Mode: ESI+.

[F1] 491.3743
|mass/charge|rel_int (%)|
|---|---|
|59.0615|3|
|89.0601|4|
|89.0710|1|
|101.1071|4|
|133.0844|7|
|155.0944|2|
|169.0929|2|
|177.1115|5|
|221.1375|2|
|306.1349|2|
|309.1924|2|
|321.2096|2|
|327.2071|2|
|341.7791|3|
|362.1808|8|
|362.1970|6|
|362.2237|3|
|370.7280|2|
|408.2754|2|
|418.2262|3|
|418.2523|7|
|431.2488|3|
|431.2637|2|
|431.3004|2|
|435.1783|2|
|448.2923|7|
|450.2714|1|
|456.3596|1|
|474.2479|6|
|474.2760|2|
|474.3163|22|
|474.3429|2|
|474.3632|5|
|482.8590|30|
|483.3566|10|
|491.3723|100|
By mass alone: 101.1071 C5H13N2+, 89.0601 C4H9O2+, 59.0615 C2H7N2+. Formula: undetermined. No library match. Observed at 3.0 min.

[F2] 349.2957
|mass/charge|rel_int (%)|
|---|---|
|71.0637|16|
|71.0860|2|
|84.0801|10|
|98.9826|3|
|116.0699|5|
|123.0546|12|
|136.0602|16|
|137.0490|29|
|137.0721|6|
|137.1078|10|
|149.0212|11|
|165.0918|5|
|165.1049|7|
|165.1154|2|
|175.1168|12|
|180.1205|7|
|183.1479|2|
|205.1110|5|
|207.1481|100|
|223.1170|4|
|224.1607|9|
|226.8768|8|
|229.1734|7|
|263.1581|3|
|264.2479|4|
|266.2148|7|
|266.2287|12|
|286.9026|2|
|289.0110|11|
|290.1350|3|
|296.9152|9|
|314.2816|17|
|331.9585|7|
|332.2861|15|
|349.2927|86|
By mass alone: 137.1078 C8H13N2+, 84.0801 C5H10N+. Formula: undetermined. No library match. Observed at 3.0 min.

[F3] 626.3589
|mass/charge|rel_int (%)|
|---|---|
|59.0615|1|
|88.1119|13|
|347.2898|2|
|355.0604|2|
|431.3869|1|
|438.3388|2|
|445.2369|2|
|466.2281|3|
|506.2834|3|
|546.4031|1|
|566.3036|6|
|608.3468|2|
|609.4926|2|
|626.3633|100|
Mass differences fit H2O to 608.3468, SO3 to 546.4031. By mass alone: 88.1119 C5H14N+, 59.0615 C2H7N2+. Formula candidates: C38H48N3O5+ 0.28. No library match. Observed at 3.0 min.

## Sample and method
Organism or sample type: Mus musculus
Sample: method: QTOF positive mode; medium: high fat diet for 10 weeks; genotype: knockout; material: liver
Study: Metabolomics Workbench ST000683 - GNPS - Untargeted Lipidomics for hepatic lipid profile wild type versus knockout
